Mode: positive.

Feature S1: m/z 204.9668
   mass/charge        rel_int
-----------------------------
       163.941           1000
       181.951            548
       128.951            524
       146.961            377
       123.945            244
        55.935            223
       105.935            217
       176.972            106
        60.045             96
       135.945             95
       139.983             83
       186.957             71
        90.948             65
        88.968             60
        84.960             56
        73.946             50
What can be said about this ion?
Reads as inorganic or metal-containing ion. Confidence 0.80. Eluted at 0.1 min.

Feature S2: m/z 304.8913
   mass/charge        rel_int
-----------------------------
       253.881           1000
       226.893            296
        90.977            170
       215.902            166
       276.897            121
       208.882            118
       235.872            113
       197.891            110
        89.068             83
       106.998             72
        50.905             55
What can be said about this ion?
Reads as inorganic or metal-containing ion. Confidence 0.80. Eluted at 0.2 min.

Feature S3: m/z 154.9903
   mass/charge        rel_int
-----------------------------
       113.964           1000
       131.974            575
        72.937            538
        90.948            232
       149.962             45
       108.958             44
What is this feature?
Reads as inorganic or metal-containing ion. Confidence 0.80. Eluted at 0.2 min.

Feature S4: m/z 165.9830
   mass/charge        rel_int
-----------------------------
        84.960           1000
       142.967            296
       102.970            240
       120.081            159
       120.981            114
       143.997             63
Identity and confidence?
Reads as inorganic or metal-containing ion. Confidence 0.80. Eluted at 0.2 min.

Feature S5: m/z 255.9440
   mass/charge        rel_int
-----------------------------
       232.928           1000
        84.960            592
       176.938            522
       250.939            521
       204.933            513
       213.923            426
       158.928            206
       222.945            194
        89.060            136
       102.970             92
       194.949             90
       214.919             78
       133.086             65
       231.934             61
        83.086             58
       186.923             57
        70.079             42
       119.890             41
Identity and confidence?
Reads as inorganic or metal-containing ion. Confidence 0.80. Eluted at 0.2 min.

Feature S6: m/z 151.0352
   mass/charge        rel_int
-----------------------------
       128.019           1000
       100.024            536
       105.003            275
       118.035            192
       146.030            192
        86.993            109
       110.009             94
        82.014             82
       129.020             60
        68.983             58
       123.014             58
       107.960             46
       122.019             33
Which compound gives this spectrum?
Likely magnesium adduct ion: MgC5H7N2O2+. Confidence 0.79. Eluted at 0.2 min.

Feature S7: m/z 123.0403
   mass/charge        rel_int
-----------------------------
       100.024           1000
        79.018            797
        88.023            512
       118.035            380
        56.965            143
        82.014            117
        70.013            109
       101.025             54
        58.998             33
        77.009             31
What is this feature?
Likely magnesium adduct ion: MgC4H7N2O+. A better scan would help confirm this. Confidence 0.85. Eluted at 0.2 min.

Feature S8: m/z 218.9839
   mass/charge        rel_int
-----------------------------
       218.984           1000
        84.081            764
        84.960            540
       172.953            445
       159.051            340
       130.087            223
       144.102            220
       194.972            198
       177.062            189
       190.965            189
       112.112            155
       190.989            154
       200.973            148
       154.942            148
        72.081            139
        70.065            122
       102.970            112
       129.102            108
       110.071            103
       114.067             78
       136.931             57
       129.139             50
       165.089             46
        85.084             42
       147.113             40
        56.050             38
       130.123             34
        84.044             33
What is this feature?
Reads as inorganic or metal-containing ion. A better scan would help confirm this. Confidence 0.70. Eluted at 0.2 min.

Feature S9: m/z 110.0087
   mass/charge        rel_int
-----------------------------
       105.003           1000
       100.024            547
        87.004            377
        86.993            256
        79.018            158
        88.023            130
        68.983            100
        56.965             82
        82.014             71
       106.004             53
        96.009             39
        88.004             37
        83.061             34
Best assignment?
Likely magnesium adduct ion: MgC3H4NO2+. Confidence 0.88. Eluted at 0.2 min.

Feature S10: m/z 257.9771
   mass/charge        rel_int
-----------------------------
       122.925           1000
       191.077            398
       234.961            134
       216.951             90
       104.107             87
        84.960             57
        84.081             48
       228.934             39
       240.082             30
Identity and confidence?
Reads as inorganic or metal-containing ion. A better scan would help confirm this. Confidence 0.78. Eluted at 0.2 min.

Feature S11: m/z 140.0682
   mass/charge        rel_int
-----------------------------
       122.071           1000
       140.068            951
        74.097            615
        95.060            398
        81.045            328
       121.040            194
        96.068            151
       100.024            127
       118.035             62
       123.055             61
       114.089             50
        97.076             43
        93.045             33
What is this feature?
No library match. Formula: undetermined. Small ions: 95.060 C5H7N2+, 81.045 C4H5N2+. Eluted at 0.2 min.

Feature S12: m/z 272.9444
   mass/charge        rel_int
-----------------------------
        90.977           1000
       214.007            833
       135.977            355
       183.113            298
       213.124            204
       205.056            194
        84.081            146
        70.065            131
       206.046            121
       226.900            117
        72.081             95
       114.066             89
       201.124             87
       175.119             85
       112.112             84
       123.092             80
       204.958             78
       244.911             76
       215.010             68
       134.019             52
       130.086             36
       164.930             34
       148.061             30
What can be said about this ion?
Reads as inorganic or metal-containing ion. A better scan would help confirm this. Confidence 0.77. Eluted at 0.2 min.

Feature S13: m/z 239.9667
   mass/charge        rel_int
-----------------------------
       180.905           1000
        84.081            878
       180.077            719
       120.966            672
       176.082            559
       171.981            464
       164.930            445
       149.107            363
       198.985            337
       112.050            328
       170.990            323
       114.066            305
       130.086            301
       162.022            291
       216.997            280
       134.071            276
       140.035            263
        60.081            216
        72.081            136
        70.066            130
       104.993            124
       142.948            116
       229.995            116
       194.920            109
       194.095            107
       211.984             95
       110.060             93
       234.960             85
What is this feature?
Reads as inorganic or metal-containing ion. A better scan would help confirm this. Confidence 0.78. Eluted at 0.2 min.

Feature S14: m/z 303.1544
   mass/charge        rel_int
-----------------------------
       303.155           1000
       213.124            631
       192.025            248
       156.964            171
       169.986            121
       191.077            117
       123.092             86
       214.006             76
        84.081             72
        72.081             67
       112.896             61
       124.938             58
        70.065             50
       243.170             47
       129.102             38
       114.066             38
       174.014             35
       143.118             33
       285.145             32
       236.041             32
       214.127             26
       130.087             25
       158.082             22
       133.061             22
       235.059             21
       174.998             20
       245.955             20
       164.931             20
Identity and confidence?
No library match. Formula: undetermined. Losses from the precursor: C6H12O6 to 123.092. Small ions: 123.092 C7H11N2+, 84.081 C5H10N+, 72.081 C4H10N+, 70.065 C4H8N+. Eluted at 0.3 min.

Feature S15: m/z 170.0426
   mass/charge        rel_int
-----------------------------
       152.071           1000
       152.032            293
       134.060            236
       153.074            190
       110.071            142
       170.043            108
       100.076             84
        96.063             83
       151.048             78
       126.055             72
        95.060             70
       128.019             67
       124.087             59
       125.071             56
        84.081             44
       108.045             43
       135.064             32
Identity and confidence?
The ion is C5H9NNaO4+. Much of the strong signal is not assigned to this ion. Eluted at 0.3 min.

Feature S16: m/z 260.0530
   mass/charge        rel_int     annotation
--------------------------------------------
        84.081           1000      C5H10N+
       260.053            918    precursor
       114.066            345
       130.086            337    C6H12NO2+
        86.097            298      C5H12N+
       144.102            278
       147.113            251
       213.123            250
       129.102            230
       100.076            189     C5H10NO+
       132.077            184
       191.077            169
        72.081            162      C4H10N+
        70.066            135       C4H8N+
       171.149            129
       214.128             98
       214.007             91
       195.113             88
       184.058             88
       147.076             75
       198.974             71
        84.045             65      C4H6NO+
       122.924             63
       124.922             62
       129.139             52
        85.084             50
       168.064             50
       112.112             47
Annotation?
Tentative composition C6H15NO8P+. The call may need more than this one scan. Confidence 0.62. Eluted at 0.3 min.
Chance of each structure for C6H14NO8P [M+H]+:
- glycero-3-phosphoserine, NC(COP(=O)(O)OCC(O)CO)C(=O)O: 39%
- none of these: 61%

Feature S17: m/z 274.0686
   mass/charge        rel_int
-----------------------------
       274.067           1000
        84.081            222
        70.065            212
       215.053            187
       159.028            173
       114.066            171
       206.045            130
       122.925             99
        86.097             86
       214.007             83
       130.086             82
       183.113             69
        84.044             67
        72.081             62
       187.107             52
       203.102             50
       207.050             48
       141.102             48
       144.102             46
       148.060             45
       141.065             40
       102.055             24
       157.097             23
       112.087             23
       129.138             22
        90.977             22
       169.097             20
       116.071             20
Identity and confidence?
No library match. Formula: undetermined. Small ions: 141.065 C6H9N2O2+, 116.071 C5H10NO2+, 112.087 C5H10N3+, 102.055 C4H8NO2+, 86.097 C5H12N+, 84.081 C5H10N+, 84.044 C4H6NO+, 72.081 C4H10N+, 70.065 C4H8N+. Eluted at 0.3 min.

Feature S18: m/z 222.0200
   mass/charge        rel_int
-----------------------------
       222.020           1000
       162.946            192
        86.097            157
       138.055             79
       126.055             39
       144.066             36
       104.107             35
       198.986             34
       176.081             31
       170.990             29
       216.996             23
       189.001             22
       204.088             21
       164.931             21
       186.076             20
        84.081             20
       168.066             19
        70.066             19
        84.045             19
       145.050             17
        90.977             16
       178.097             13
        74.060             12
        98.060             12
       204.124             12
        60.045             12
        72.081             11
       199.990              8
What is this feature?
Tentative composition C5H13KNO4S+. The call may need more than this one scan. Eluted at 0.3 min.

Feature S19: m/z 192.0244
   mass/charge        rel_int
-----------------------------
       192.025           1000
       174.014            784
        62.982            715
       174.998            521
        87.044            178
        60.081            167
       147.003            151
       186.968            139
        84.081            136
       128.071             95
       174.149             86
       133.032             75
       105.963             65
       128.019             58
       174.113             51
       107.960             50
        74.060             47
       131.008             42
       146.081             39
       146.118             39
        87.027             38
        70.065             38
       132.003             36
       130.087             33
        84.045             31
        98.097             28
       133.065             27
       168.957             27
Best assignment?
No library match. Formula: undetermined. Losses from the precursor: NH3 to 174.998, H2O to 174.014, CH3NO to 147.003, C5H7NO3 to 62.982. Eluted at 0.3 min.
